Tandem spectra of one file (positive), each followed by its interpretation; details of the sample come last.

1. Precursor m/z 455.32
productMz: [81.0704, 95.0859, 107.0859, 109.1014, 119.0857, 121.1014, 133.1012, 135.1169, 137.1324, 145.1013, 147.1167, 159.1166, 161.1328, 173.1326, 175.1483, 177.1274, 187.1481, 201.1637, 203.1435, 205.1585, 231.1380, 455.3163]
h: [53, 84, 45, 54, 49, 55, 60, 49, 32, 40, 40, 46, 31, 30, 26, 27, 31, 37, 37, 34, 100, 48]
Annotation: Fragments with one fitting formula: 173.1326 C13H17+, 161.1328 C12H17+, 159.1166 C12H15+, 147.1167 C11H15+, 145.1013 C11H13+, 137.1324 C10H17+, 119.0857 C9H11+, 109.1014 C8H13+, 107.0859 C8H11+, 95.0859 C7H11+, 81.0704 C6H9+. Elutes at 5.5 min.

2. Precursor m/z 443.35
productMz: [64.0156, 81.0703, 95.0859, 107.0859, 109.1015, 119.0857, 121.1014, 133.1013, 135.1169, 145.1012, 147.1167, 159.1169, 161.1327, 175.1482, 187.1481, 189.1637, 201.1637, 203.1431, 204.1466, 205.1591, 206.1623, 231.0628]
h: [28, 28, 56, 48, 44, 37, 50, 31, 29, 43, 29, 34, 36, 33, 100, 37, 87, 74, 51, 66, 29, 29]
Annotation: Fragments with one fitting formula: 161.1327 C12H17+, 159.1169 C12H15+, 147.1167 C11H15+, 145.1012 C11H13+, 119.0857 C9H11+, 109.1015 C8H13+, 107.0859 C8H11+, 95.0859 C7H11+, 81.0703 C6H9+. Elutes at 5.5 min.

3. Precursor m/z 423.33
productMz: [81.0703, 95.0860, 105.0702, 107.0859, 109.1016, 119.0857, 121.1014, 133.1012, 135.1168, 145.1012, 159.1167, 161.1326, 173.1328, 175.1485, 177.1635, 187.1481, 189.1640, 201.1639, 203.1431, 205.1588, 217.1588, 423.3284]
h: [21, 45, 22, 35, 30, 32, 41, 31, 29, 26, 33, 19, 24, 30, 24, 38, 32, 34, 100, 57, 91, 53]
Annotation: Fragments with one fitting formula: 173.1328 C13H17+, 161.1326 C12H17+, 159.1167 C12H15+, 145.1012 C11H13+, 119.0857 C9H11+, 109.1016 C8H13+, 107.0859 C8H11+, 105.0702 C8H9+, 95.0860 C7H11+, 81.0703 C6H9+. Elutes at 5.5 min.

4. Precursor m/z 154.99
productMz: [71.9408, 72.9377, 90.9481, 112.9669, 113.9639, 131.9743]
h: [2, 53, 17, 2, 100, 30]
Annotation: Likely inorganic or metal-containing ion. Confidence 0.80. Elutes at 5.5 min.

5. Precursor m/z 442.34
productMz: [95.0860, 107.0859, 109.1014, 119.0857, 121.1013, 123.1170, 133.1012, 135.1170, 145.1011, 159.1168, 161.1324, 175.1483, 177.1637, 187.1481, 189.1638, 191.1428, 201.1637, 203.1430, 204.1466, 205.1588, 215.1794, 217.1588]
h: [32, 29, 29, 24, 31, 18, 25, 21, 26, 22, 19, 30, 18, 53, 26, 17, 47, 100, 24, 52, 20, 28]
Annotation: Ion C29H45O3+, likely [M+H]+ of C29H44O3; structure open. Likely class: Prenol lipids. What was isolated is the M+1 isotope of that ion. Confidence 0.83. Elutes at 5.5 min.

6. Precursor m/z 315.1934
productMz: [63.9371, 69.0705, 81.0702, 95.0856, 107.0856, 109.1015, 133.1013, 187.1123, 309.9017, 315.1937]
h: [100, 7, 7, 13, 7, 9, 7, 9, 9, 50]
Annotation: Fragments with one fitting formula: 109.1015 C8H13+, 107.0856 C8H11+, 95.0856 C7H11+, 81.0702 C6H9+, 69.0705 C5H9+. Elutes at 5.6 min.

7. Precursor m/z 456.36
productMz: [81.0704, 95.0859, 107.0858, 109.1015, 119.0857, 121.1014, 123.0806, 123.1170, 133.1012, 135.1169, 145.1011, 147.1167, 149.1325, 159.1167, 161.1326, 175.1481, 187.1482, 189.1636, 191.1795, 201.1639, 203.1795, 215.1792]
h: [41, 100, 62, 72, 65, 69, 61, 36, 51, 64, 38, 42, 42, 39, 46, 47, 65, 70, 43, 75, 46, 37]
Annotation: Fragments with one fitting formula: 161.1326 C12H17+, 159.1167 C12H15+, 149.1325 C11H17+, 147.1167 C11H15+, 145.1011 C11H13+, 123.1170 C9H15+, 119.0857 C9H11+, 109.1015 C8H13+, 107.0858 C8H11+, 95.0859 C7H11+, 81.0704 C6H9+. Elutes at 5.6 min.

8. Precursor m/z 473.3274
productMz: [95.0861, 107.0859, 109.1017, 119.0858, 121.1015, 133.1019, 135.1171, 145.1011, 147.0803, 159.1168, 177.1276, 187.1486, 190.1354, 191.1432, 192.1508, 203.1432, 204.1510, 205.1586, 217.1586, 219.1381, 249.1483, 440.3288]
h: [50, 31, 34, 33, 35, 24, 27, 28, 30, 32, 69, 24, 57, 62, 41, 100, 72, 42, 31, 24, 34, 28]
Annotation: Fragments with one fitting formula: 159.1168 C12H15+, 145.1011 C11H13+, 119.0858 C9H11+, 109.1017 C8H13+, 107.0859 C8H11+, 95.0861 C7H11+. Elutes at 5.6 min.

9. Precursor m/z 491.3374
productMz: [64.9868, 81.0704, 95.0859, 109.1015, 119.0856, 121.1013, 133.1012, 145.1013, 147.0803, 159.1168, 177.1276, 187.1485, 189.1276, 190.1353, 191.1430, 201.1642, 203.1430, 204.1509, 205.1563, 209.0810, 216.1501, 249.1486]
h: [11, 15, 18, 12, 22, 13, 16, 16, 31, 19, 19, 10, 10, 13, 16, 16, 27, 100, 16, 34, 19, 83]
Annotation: Fragments with one fitting formula: 159.1168 C12H15+, 145.1013 C11H13+, 119.0856 C9H11+, 109.1015 C8H13+, 95.0859 C7H11+, 81.0704 C6H9+. Elutes at 5.6 min.

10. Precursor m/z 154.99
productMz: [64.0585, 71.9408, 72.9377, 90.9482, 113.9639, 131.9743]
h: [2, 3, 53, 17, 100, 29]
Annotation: Likely inorganic or metal-containing ion. Confidence 0.80. Elutes at 5.6 min.

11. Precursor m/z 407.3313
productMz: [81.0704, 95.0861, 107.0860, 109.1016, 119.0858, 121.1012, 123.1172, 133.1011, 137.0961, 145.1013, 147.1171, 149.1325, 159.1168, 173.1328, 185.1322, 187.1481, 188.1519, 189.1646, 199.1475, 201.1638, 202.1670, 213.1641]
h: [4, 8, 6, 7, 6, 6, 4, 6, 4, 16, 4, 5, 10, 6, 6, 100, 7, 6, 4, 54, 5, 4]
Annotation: Fragments with one fitting formula: 173.1328 C13H17+, 159.1168 C12H15+, 145.1013 C11H13+, 119.0858 C9H11+, 109.1016 C8H13+, 107.0860 C8H11+, 95.0861 C7H11+. Elutes at 5.6 min.

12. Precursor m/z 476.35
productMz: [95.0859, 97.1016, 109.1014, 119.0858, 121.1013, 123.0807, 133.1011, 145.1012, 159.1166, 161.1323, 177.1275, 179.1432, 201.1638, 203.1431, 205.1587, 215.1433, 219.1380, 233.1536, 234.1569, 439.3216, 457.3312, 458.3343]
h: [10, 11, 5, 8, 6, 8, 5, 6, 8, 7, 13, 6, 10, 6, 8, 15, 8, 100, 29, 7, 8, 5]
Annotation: Fragments with one fitting formula: 161.1323 C12H17+, 159.1166 C12H15+, 145.1012 C11H13+, 119.0858 C9H11+, 109.1014 C8H13+, 97.1016 C7H13+, 95.0859 C7H11+. Elutes at 5.6 min.

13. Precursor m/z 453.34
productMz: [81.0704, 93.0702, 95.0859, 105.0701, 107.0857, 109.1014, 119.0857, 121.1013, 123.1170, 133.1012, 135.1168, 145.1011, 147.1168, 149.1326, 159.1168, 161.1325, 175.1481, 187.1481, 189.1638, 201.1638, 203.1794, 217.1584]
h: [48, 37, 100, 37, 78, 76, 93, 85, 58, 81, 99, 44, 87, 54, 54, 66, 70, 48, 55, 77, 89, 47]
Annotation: Fragments with one fitting formula: 161.1325 C12H17+, 159.1168 C12H15+, 149.1326 C11H17+, 147.1168 C11H15+, 145.1011 C11H13+, 123.1170 C9H15+, 119.0857 C9H11+, 109.1014 C8H13+, 107.0857 C8H11+, 105.0701 C8H9+, 95.0859 C7H11+, 93.0702 C7H9+, 81.0704 C6H9+. Elutes at 5.6 min.

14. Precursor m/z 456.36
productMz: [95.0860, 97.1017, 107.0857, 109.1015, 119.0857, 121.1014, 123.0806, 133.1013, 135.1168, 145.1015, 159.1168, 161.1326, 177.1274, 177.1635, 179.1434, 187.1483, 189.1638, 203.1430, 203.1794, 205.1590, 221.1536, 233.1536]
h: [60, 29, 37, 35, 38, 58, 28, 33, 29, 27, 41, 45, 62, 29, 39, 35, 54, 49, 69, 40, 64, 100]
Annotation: Fragments with one fitting formula: 161.1326 C12H17+, 159.1168 C12H15+, 145.1015 C11H13+, 119.0857 C9H11+, 109.1015 C8H13+, 107.0857 C8H11+, 97.1017 C7H13+, 95.0860 C7H11+. Elutes at 5.7 min.

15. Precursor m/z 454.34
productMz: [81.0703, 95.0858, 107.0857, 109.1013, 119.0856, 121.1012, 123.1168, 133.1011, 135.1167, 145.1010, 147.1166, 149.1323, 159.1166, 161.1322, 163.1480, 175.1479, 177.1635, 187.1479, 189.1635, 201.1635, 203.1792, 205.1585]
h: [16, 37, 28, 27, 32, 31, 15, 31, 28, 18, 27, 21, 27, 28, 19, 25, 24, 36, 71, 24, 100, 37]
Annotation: Best ion formula, uncertain: C30H45O3+. What was isolated is the M+1 isotope of that ion. Confidence 0.89. Elutes at 5.7 min.

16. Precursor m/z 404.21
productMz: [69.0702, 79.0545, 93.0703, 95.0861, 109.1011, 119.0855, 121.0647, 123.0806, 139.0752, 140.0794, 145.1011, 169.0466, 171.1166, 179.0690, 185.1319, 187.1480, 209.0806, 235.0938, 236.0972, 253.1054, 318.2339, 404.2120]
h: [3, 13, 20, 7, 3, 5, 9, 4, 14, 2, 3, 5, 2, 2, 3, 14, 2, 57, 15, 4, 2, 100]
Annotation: Best ion formula, uncertain: C21H32NaO6+. What was isolated is the M+1 isotope of that ion. Confidence 0.66. Elutes at 5.7 min.

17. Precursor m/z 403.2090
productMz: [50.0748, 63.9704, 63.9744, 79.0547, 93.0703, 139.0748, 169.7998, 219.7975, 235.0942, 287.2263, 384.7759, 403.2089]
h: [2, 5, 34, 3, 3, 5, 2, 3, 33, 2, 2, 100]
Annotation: Fragments with one fitting formula: 93.0703 C7H9+, 79.0547 C6H7+. Elutes at 5.7 min.

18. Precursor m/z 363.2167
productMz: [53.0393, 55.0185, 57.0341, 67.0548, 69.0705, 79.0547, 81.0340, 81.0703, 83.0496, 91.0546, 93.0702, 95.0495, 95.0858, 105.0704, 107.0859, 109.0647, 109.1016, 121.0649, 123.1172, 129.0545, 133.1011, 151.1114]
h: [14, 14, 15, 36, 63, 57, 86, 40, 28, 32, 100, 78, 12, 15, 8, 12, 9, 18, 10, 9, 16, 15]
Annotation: Fragments with one fitting formula: 123.1172 C9H15+, 109.1016 C8H13+, 107.0859 C8H11+, 105.0704 C8H9+, 95.0858 C7H11+, 95.0495 C6H7O+, 93.0702 C7H9+, 91.0546 C7H7+, 83.0496 C5H7O+, 81.0703 C6H9+, 81.0340 C5H5O+, 79.0547 C6H7+, 69.0705 C5H9+, 67.0548 C5H7+, 57.0341 C3H5O+, 55.0185 C3H3O+, 53.0393 C4H5+. Often a marker: 91.0546 (benzyl or tropylium); isomers are possible. Elutes at 5.7 min.

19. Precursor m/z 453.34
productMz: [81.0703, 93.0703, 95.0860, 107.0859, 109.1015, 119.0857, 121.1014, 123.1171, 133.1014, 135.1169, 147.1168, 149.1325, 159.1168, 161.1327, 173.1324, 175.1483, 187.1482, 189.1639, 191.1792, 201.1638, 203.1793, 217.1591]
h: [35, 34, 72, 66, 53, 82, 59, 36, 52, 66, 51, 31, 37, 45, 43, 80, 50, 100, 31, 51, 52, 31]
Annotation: Fragments with one fitting formula: 173.1324 C13H17+, 161.1327 C12H17+, 159.1168 C12H15+, 149.1325 C11H17+, 147.1168 C11H15+, 123.1171 C9H15+, 119.0857 C9H11+, 109.1015 C8H13+, 107.0859 C8H11+, 95.0860 C7H11+, 93.0703 C7H9+, 81.0703 C6H9+. Elutes at 5.7 min.

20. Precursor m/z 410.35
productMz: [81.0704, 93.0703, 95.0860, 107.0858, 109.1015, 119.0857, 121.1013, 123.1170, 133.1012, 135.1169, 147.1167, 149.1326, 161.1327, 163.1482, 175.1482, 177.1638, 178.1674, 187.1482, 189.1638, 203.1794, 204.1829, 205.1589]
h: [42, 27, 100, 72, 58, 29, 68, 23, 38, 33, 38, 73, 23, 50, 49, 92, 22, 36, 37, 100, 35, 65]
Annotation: The ion is C29H45O+. What was isolated is the M+1 isotope of that ion. Confidence 0.94. Elutes at 5.7 min.

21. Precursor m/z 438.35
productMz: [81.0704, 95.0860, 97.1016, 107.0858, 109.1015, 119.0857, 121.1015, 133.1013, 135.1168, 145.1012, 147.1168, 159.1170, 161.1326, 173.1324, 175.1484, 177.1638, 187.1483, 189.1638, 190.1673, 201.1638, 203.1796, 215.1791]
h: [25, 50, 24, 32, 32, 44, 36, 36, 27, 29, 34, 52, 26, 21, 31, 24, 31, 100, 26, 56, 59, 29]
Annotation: Fragments with one fitting formula: 173.1324 C13H17+, 161.1326 C12H17+, 159.1170 C12H15+, 147.1168 C11H15+, 145.1012 C11H13+, 119.0857 C9H11+, 109.1015 C8H13+, 107.0858 C8H11+, 97.1016 C7H13+, 95.0860 C7H11+, 81.0704 C6H9+. Elutes at 5.7 min.

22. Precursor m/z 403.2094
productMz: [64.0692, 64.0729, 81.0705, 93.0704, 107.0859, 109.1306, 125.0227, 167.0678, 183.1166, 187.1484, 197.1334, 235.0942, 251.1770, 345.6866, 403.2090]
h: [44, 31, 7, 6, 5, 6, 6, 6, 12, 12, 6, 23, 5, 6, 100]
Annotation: Fragments with one fitting formula: 107.0859 C8H11+, 93.0704 C7H9+, 81.0705 C6H9+. Elutes at 5.7 min.

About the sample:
Organism or sample type: Euphorbiaceae
MS platform: Q-Exactive Plus
Preparation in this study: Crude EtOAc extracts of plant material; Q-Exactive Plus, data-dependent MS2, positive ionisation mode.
Method: Q-Exactive Plus, ddMS2, positive mode
Material: plant crude extract
Setting: New Caledonia
Extract: ethyl acetate
Study: New Caledonian Euphorbiaceae part1
